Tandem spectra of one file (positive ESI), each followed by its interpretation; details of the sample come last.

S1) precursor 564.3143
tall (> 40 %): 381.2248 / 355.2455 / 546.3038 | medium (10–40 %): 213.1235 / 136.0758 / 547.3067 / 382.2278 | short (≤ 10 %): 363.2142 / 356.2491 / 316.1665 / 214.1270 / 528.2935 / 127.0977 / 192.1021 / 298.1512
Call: Losses from the precursor: H2O to 546.3038. Fragments with one fitting formula: 136.0758 C8H10NO+. No confident formula. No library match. Elutes at 3.9 min.

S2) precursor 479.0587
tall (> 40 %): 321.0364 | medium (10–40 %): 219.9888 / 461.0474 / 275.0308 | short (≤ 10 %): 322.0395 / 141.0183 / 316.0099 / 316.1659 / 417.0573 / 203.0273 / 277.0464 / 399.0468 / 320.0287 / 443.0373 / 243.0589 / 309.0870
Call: Losses from the precursor: H2O to 461.0474. Candidate ion formulas, none certain: C19H15N2O13+ 0.11. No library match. Elutes at 3.7 min.

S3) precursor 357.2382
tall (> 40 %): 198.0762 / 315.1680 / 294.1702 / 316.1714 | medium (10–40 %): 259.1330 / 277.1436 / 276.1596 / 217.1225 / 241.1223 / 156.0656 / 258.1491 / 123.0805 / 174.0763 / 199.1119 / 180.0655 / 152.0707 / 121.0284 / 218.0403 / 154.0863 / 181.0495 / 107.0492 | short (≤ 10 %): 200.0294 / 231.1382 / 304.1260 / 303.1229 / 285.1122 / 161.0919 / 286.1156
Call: Ion formula probably C18H33N2O5+. A better scan would help confirm this. Elutes at 3.8 min.
Assigned peaks: 107.0492: C7H7O+ | 121.0284: C7H5O2+ | 123.0805: C8H11O+ | 152.0707: C8H10NO2+ | 154.0863: C8H12NO2+ | 156.0656: C7H10NO3+ | 161.0919: C6H13N2O3+ | 174.0763: C7H12NO4+ | 180.0655: C9H10NO3+ | 181.0495: C9H9O4+ | 198.0762: C9H12NO4+ | 231.1382: C15H19O2+ | 258.1491: C16H20NO2+ (C2H13NO3 lost) | 276.1596: C16H22NO3+ (C2H11NO2 lost) | 294.1702: C16H24NO4+ (C2H9NO lost)

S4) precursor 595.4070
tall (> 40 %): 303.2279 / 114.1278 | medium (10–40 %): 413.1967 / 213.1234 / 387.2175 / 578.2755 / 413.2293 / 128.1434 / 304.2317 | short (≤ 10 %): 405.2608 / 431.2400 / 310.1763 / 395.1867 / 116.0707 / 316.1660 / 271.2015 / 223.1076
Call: Fragments with one fitting formula: 128.1434 C8H18N+, 114.1278 C7H16N+. No confident formula. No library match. Elutes at 3.9 min.

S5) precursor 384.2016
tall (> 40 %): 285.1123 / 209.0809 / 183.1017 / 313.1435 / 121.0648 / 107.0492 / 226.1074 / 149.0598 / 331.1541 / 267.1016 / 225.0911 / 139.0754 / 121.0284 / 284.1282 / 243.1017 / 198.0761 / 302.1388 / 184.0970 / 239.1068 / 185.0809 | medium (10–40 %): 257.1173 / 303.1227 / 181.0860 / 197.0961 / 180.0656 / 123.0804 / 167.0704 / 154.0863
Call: Ion C19H30NO7+, likely [M+H]+ of C19H29NO7; structure open. Elutes at 3.7 min.
Assigned peaks: 107.0492: C7H7O+ | 121.0284: C7H5O2+ | 121.0648: C8H9O+ | 123.0804: C8H11O+ | 139.0754: C8H11O2+ | 149.0598: C9H9O2+ | 154.0863: C8H12NO2+ | 167.0704: C9H11O3+ | 180.0656: C9H10NO3+ | 181.0860: C10H13O3+ | 183.1017: C10H15O3+ | 184.0970: C9H14NO3+ | 185.0809: C9H13O4+ | 197.0961: C14H13O+ | 198.0761: C9H12NO4+ | 209.0809: C11H13O4+ | 226.1074: C11H16NO4+ | 239.1068: C16H15O2+ | 257.1173: C16H17O3+ | 267.1016: C17H15O3+ | 284.1282: C17H18NO3+ | 285.1123: C17H17O4+ (C2H13NO3 lost) | 302.1388: C17H20NO4+ (C2H10O3 lost) | 303.1227: C17H19O5+ (C2H11NO2 lost) | 313.1435: C19H21O4+ (H9NO3 lost) | 331.1541: C19H23O5+ (2 H2O + NH3 lost)

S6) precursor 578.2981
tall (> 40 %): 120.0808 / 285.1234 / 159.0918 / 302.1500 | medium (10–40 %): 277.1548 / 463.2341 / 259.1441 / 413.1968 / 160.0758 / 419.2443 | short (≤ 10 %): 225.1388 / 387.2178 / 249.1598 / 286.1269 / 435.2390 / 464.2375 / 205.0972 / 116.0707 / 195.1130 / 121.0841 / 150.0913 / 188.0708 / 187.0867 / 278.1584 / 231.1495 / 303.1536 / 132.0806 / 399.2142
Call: Ion formula probably C31H40N5O6+. Elutes at 3.9 min.
Assigned peaks: 116.0707: C5H10NO2+ | 120.0808: C8H10N+ | 159.0918: C10H11N2+ | 160.0758: C10H10NO+ | 195.1130: C10H15N2O2+ | 205.0972: C11H13N2O2+ | 225.1388: C15H17N2+ | 249.1598: C14H21N2O2+ | 259.1441: C15H19N2O2+ | 277.1548: C15H21N2O3+ | 285.1234: C16H17N2O3+ | 302.1500: C16H20N3O3+ | 435.2390: C25H31N4O3+ | 463.2341: C26H31N4O4+

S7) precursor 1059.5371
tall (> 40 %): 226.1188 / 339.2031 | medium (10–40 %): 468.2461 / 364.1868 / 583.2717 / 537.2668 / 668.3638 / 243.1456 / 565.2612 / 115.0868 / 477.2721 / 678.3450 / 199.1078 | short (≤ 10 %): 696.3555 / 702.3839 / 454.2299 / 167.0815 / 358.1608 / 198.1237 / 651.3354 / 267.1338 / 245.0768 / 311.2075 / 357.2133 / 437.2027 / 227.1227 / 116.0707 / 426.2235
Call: [2M+Na]+ of C26H38N4O7; best candidate, uncertain: O=C(CCC(=O)N(O)CCCCCN1C(=O)CCC1=O)NCCCCCN(O)C(=O)Cc1ccccc1. This ion alone may not settle the call. Elutes at 4.0 min.
Assigned peaks: 115.0868: C5H11N2O+ | 167.0815: C8H11N2O2+ | 198.1237: C9H16N3O2+ | 199.1078: C9H15N2O3+ | 226.1188: C10H16N3O3+

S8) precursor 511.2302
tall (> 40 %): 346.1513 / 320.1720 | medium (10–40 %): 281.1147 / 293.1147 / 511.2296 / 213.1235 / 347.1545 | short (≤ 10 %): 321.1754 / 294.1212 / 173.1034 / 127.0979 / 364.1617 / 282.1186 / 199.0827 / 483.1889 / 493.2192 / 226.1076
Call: No confident formula. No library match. Elutes at 3.9 min.

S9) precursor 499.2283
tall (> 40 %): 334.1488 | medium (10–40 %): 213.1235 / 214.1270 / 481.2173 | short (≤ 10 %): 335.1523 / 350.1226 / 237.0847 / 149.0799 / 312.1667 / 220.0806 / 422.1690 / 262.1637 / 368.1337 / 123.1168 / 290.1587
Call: Ion C22H32N6NaO6+, likely [M+Na]+ of C22H32N6O6; structure open. This ion alone may not settle the call. Elutes at 3.9 min.
Assigned peaks: 213.1235: C10H17N2O3+ | 214.1270: C6H17N5NaO2+ | 334.1488: C13H21N5NaO4+ | 350.1226: C16H17N5NaO3+ | 481.2173: C22H30N6NaO5+ (H2O lost)

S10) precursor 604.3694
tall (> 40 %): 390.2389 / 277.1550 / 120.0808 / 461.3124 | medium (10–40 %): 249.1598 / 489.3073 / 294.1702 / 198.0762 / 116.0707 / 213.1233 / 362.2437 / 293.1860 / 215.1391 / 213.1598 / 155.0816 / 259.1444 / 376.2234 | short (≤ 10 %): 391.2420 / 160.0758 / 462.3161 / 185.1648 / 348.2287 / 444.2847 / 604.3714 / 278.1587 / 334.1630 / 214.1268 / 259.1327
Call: Ion C31H50N5O7+, likely [M+H]+ of C31H49N5O7; structure open. Elutes at 3.7 min.
Assigned peaks: 116.0707: C5H10NO2+ | 120.0808: C8H10N+ | 155.0816: C7H11N2O2+ | 160.0758: C10H10NO+ | 185.1648: C10H21N2O+ | 198.0762: C9H12NO4+ | 213.1233: C10H17N2O3+ | 213.1598: C11H21N2O2+ | 215.1391: C10H19N2O3+ | 249.1598: C14H21N2O2+ | 259.1327: C16H19O3+ | 259.1444: C15H19N2O2+ | 277.1550: C15H21N2O3+ | 293.1860: C16H25N2O3+ | 348.2287: C19H30N3O3+ | 362.2437: C20H32N3O3+ | 376.2234: C20H30N3O4+ | 390.2389: C21H32N3O4+ | 444.2847: C25H38N3O4+ | 461.3124: C25H41N4O4+ | 489.3073: C26H41N4O5+ | 604.3714: C31H50N5O7+ precursor
Possible structures for C31H49N5O7 [M+H]+ (probability): CC(C)CC(NC(=O)C(N)Cc1ccc(O)cc1)C(=O)NC(CC(C)C)C(=O)NC(C(=O)N1CCCC1C(=O)O)C(C)C (in silico) 0.11 | not listed 0.89

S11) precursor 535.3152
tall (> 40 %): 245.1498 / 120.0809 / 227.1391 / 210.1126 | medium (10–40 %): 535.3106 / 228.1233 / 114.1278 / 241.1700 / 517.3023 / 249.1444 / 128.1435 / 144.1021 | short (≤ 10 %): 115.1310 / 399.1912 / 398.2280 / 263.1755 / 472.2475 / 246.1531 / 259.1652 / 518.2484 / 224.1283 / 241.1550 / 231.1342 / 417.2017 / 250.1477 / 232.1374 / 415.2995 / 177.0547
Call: Ion formula probably C27H43N4O7+. A better scan would help confirm this. Elutes at 3.8 min.
Assigned peaks: 114.1278: C7H16N+ | 120.0809: C8H10N+ | 128.1435: C8H18N+ | 144.1021: C7H14NO2+ | 177.0547: C10H9O3+ | 210.1126: C11H16NO3+ | 224.1283: C12H18NO3+ | 227.1391: C11H19N2O3+ | 228.1233: C11H18NO4+ | 231.1342: C10H19N2O4+ | 241.1550: C12H21N2O3+ | 241.1700: C16H21N2+ | 245.1498: C11H21N2O4+ | 249.1444: C10H21N2O5+ | 259.1652: C12H23N2O4+ | 263.1755: C15H23N2O2+ | 398.2280: C19H32N3O6+ | 417.2017: C22H29N2O6+ | 517.3023: C27H41N4O6+ (H2O lost) | 535.3106: C27H43N4O7+ precursor

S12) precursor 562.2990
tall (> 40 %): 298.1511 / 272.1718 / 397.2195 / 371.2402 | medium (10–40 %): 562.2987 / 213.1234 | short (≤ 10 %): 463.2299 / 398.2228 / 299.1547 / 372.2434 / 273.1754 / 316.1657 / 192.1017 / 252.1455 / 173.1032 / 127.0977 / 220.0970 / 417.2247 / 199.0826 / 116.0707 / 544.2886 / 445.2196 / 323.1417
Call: No confident formula. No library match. Elutes at 3.7 min.

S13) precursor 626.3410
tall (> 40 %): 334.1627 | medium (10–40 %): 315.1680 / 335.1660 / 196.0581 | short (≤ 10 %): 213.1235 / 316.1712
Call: Candidate ion formulas, none certain: C32H49N3NaO8+ 0.12. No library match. Elutes at 3.8 min.

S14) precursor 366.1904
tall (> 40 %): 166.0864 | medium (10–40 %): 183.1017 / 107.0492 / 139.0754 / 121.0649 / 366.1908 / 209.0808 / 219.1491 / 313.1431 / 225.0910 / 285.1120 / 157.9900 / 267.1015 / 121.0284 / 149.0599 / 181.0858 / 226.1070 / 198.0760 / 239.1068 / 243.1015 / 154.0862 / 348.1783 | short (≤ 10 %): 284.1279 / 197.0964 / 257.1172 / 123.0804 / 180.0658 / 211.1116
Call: Ion formula probably C19H28NO6+. Elutes at 3.7 min.
Assigned peaks: 107.0492: C7H7O+ | 121.0284: C7H5O2+ | 121.0649: C8H9O+ | 123.0804: C8H11O+ | 139.0754: C8H11O2+ | 149.0599: C9H9O2+ | 154.0862: C8H12NO2+ | 166.0864: C9H12NO2+ | 180.0658: C9H10NO3+ | 181.0858: C10H13O3+ | 183.1017: C10H15O3+ | 197.0964: C14H13O+ | 198.0760: C9H12NO4+ | 209.0808: C11H13O4+ | 226.1070: C11H16NO4+ | 239.1068: C16H15O2+ | 257.1172: C16H17O3+ | 267.1015: C17H15O3+ (C2H13NO3 lost) | 284.1279: C17H18NO3+ (C2H10O3 lost) | 285.1120: C17H17O4+ (C2H11NO2 lost) | 313.1431: C19H21O4+ (2 H2O + NH3 lost) | 366.1908: C19H28NO6+ precursor

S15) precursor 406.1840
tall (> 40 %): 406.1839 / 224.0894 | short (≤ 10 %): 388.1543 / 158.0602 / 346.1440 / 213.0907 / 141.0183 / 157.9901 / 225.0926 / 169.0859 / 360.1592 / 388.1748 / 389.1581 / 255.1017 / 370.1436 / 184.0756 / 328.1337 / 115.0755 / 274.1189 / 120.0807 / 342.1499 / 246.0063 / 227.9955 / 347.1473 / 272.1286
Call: Ion formula probably C19H29NNaO7+. This ion alone may not settle the call. Elutes at 3.7 min.
Assigned peaks: 141.0183: C6H5O4+ | 158.0602: C10H8NO+ | 213.0907: C14H13O2+ | 224.0894: C9H15NNaO4+ | 406.1839: C19H29NNaO7+ precursor

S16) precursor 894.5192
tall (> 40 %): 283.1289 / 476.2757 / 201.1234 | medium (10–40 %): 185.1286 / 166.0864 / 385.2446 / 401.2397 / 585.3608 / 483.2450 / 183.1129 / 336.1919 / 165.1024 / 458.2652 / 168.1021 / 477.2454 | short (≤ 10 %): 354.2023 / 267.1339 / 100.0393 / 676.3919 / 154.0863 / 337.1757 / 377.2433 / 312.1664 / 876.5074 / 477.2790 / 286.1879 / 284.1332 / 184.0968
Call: Fragments with one fitting formula: 165.1024 C9H13N2O+, 100.0393 C4H6NO2+. No confident formula. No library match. Elutes at 3.9 min.

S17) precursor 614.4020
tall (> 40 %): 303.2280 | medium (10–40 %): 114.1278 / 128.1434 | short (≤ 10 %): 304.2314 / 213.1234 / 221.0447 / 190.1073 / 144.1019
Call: Fragments with one fitting formula: 128.1434 C8H18N+, 114.1278 C7H16N+. No confident formula. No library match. Elutes at 3.8 min.

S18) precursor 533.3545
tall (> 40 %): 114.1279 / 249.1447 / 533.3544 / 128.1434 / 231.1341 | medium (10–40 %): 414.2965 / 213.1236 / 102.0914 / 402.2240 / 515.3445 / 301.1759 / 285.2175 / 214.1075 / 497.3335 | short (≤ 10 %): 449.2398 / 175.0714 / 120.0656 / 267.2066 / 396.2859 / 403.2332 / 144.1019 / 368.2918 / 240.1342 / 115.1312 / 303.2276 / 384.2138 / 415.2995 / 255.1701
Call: Losses from the precursor: H2O to 515.3445, 2 H2O to 497.3335. Fragments with one fitting formula: 128.1434 C8H18N+, 120.0656 C4H10NO3+, 114.1279 C7H16N+, 102.0914 C5H12NO+. Candidate ion formulas, none certain: C25H49N4O8+ 0.13. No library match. Elutes at 3.8 min.

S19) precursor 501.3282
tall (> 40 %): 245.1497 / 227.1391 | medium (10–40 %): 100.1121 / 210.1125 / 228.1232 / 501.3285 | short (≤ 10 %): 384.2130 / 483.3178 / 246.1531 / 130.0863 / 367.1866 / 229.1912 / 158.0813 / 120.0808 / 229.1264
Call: Ion formula probably C24H45N4O7+. Elutes at 3.7 min.
Assigned peaks: 100.1121: C6H14N+ | 130.0863: C6H12NO2+ | 210.1125: C11H16NO3+ | 227.1391: C11H19N2O3+ | 228.1232: C11H18NO4+ | 245.1497: C11H21N2O4+ | 384.2130: C18H30N3O6+ | 483.3178: C24H43N4O6+ (H2O lost) | 501.3285: C24H45N4O7+ precursor

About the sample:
Source: Streptomyces sp.
Mass spectrometer: Q Exactive
Preparation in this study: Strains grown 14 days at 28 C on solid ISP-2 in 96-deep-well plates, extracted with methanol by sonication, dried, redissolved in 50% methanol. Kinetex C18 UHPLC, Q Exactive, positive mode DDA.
Sample metadata: time: 14 days; medium: ISP-2 agar; material: culture extract; method: C18 reversed phase, positive mode DDA, Q Exactive; extract: methanol
Study: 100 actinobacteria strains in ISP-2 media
